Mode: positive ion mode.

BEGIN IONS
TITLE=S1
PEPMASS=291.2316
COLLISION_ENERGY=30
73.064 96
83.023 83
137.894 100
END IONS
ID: Ion formula probably C19H31O2+. This ion alone may not settle the call. RT 1.3 min.

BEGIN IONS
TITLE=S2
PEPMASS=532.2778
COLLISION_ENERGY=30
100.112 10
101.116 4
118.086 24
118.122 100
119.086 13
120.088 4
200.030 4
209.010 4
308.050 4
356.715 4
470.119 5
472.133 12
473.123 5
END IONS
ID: Low-mass fragments fit 119.086 C9H11+, 118.122 C6H16NO+, 118.086 C5H12NO2+, 100.112 C6H14N+. Ranked ion formulas (unconfirmed): C29H39N3NaO5+ 0.14. RT 1.2 min.

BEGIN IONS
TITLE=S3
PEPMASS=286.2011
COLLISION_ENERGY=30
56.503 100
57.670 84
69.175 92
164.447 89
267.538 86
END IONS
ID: Ion formula probably C15H28NO4+. A better scan would help confirm this. Much of the strong signal is not assigned to this ion. RT 1.3 min.

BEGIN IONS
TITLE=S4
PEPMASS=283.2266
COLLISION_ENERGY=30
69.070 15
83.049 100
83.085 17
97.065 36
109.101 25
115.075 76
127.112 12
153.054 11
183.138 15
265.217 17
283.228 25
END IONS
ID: Ion formula probably C17H31O3+. The spectrum may be mixed. RT 1.3 min.
Fragment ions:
- 283.228: C17H31O3+ (precursor)
- 183.138: C11H19O2+
- 127.112: C8H15O+
- 115.075: C6H11O2+
- 109.101: C8H13+
- 97.065: C6H9O+
- 83.085: C6H11+
- 83.049: C5H7O+
- 69.070: C5H9+

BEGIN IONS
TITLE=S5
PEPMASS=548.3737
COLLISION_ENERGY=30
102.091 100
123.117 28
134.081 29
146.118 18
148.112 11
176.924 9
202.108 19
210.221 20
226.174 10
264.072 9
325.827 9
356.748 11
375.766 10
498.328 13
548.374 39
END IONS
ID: Low-mass fragments fit 148.112 C10H14N+, 146.118 C7H16NO2+, 134.081 C5H12NO3+, 123.117 C9H15+, 102.091 C5H12NO+. RT 1.3 min.

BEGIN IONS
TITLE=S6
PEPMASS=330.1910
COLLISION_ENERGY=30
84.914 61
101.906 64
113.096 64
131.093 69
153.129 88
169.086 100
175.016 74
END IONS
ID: Composition C16H28NO6+; not identified further. A better scan would help confirm this. Much of the strong signal is not assigned to this ion. The spectrum may be mixed. RT 1.3 min.

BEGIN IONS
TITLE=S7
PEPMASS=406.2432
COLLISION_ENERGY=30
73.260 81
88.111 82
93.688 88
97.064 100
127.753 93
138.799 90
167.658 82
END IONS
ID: Ion formula probably C19H36NO8+. A better scan would help confirm this. Much of the strong signal is not assigned to this ion. RT 1.3 min.

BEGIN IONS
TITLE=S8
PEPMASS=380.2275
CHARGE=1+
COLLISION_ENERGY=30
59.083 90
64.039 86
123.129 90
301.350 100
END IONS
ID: Ion formula probably C17H34NO8+. This ion alone may not settle the call. Much of the strong signal is not assigned to this ion. RT 1.3 min.

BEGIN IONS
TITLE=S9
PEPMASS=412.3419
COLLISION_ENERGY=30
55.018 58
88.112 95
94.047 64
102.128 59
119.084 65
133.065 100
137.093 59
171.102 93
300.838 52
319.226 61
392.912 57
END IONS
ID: Ion formula probably C24H46NO4+. RT 1.3 min.
Fragment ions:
- 171.102: C9H15O3+
- 133.065: C9H9O+
- 119.084: C9H11+
- 102.128: C6H16N+
- 88.112: C5H14N+
- 55.018: C3H3O+

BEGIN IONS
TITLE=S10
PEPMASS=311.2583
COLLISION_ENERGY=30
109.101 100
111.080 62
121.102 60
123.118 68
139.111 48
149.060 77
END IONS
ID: Ion formula probably C19H35O3+. The spectrum may be mixed. RT 1.3 min.
Fragment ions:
- 139.111: C9H15O+
- 123.118: C9H15+
- 121.102: C9H13+
- 111.080: C7H11O+
- 109.101: C8H13+

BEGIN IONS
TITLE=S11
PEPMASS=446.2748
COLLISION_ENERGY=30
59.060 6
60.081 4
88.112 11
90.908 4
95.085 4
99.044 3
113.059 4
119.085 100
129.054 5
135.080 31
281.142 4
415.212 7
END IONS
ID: Ranked ion formulas (unconfirmed): C22H40NO8+ 0.74. Under C22H40NO8+: fragment formulas: 135.080 C9H11O+, 129.054 C6H9O3+, 119.085 C9H11+. The spectrum may be mixed. RT 1.3 min.

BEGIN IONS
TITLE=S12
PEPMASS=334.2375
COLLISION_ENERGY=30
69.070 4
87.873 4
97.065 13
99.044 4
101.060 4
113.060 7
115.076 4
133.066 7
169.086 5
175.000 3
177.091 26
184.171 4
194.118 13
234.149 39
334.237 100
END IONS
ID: Ion C20H32NO3+, likely [M+H]+ of C20H31NO3; structure open. The spectrum may be mixed. RT 1.3 min.
Fragment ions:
- 334.237: C20H32NO3+ (precursor)
- 234.149: C14H20NO2+
- 194.118: C11H16NO2+
- 177.091: C11H13O2+
- 169.086: C9H13O3+
- 115.076: C6H11O2+
- 113.060: C6H9O2+
- 101.060: C5H9O2+
- 99.044: C5H7O2+
- 97.065: C6H9O+
- 69.070: C5H9+

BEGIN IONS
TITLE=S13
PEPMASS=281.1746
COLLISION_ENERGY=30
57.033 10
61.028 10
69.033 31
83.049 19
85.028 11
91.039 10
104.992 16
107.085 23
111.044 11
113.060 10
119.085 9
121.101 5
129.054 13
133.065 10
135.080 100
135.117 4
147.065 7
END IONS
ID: Ion formula probably C16H25O4+. The spectrum may be mixed. RT 1.3 min.
Fragment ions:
- 147.065: C6H11O4+
- 135.117: C10H15+
- 135.080: C9H11O+
- 133.065: C9H9O+
- 129.054: C6H9O3+
- 121.101: C9H13+
- 119.085: C9H11+
- 113.060: C6H9O2+
- 111.044: C6H7O2+
- 107.085: C8H11+
- 91.039: C3H7O3+
- 85.028: C4H5O2+
- 83.049: C5H7O+
- 69.033: C4H5O+
- 61.028: C2H5O2+
- 57.033: C3H5O+

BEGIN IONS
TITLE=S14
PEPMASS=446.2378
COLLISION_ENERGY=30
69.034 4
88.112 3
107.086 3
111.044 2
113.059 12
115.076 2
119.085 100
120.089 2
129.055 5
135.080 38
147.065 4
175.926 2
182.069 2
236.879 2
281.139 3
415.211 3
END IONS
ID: Low-mass fragments fit 135.080 C9H11O+, 119.085 C9H11+, 113.059 C6H9O2+. The spectrum may be mixed. RT 1.2 min.

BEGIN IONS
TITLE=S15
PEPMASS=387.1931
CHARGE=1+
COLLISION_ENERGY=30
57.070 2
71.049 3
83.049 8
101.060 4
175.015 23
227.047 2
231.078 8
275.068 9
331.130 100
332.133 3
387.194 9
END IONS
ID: Losses from the precursor: C4H8 to 331.130. Ranked ion formulas (unconfirmed): C19H32O6P+ 0.83; C24H28NaO3+ 0.10. The first would be C19H31O6P as [M+H]+. Under C19H32O6P+: main product ions: 331.130 C15H24O6P+, 275.068 C11H16O6P+, 231.078 C10H16O4P+, 175.015 C6H8O4P+, 101.060 C5H9O2+, 83.049 C5H7O+. RT 1.3 min.

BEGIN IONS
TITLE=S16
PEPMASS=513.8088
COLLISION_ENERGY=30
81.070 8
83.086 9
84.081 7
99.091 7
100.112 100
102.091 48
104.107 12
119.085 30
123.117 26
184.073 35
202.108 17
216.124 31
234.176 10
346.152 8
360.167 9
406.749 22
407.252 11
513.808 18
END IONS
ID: Low-mass fragments fit 123.117 C9H15+, 119.085 C9H11+, 104.107 C5H14NO+, 102.091 C5H12NO+, 100.112 C6H14N+, 99.091 C5H11N2+, 84.081 C5H10N+, 83.086 C6H11+, 81.070 C6H9+. The spectrum may be mixed. RT 1.3 min.

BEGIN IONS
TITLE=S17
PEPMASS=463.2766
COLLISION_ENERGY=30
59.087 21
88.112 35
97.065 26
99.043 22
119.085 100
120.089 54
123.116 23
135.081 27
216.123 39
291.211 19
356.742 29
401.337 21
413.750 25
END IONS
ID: Low-mass fragments fit 123.116 C9H15+, 119.085 C9H11+, 99.043 C5H7O2+, 97.065 C6H9O+, 88.112 C5H14N+. RT 1.3 min.

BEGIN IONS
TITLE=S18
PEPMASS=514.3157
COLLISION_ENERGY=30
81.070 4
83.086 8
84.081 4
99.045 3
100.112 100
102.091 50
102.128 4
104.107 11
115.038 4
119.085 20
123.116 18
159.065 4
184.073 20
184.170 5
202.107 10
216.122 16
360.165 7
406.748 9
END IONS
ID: Ion formula probably C30H44NO6+. A better scan would help confirm this. The spectrum may be mixed. RT 1.3 min.
Fragment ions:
- 216.122: C10H18NO4+
- 202.107: C9H16NO4+
- 184.170: C11H22NO+
- 184.073: C9H12O4+•
- 159.065: C7H11O4+
- 123.116: C9H15+
- 119.085: C9H11+
- 104.107: C5H14NO+
- 102.091: C5H12NO+
- 100.112: C6H14N+
- 84.081: C5H10N+
- 83.086: C6H11+
- 81.070: C6H9+

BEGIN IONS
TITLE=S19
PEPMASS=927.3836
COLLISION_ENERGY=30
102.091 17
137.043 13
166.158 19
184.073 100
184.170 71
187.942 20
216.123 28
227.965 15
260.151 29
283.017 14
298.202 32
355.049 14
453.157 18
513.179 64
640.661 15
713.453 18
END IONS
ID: Low-mass fragments fit 166.158 C11H20N+, 102.091 C5H12NO+. RT 1.3 min.

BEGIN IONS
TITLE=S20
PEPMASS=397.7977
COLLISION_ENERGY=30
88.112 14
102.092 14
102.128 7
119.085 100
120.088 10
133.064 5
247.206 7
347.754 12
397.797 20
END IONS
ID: Low-mass fragments fit 133.064 C9H9O+, 119.085 C9H11+, 102.092 C5H12NO+, 88.112 C5H14N+. The spectrum may be mixed. RT 1.3 min.

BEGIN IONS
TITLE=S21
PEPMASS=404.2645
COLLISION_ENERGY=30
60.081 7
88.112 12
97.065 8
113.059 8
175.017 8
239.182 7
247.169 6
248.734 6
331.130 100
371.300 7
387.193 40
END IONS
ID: Ion formula probably C20H38NO7+. A better scan would help confirm this. Much of the strong signal is not assigned to this ion. The spectrum may be mixed. RT 1.3 min.

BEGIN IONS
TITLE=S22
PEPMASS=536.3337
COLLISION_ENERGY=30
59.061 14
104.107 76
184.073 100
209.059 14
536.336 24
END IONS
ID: Ion formula probably C26H51NO8P+. RT 1.3 min.
Fragment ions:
- 536.336: C26H51NO8P+ (precursor)
- 209.059: C14H9O2+
- 184.073: C5H15NO4P+
- 104.107: C5H14NO+

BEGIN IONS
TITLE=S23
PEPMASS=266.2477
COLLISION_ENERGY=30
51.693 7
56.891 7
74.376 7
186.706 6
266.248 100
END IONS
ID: Ion formula probably C17H32NO+. A better scan would help confirm this. RT 1.3 min.

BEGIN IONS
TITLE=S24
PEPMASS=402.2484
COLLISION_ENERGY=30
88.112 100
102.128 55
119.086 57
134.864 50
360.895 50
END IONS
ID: Ion formula probably C20H36NO7+. RT 1.3 min.
Fragment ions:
- 119.086: C9H11+
- 102.128: C6H16N+
- 88.112: C5H14N+

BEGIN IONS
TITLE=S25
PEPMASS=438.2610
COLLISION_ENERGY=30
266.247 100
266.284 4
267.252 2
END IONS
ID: Ion formula probably C22H41KNO5+. This ion alone may not settle the call. The spectrum may be mixed. RT 1.3 min.
Fragment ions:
- 266.247: C17H32NO+

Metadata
Source: Caenorhabditis elegans
Mass spectrometer: Thermo Orbitrap ID-X Tribrid
Sample: time: day 1 adult; method: positive mode lipidomics, C18; genotype: wild type; material: whole worms (day 1 adults); medium: NGM plates with OP50, 51 mM NaCl; sample source: C.Elegans tissue
Data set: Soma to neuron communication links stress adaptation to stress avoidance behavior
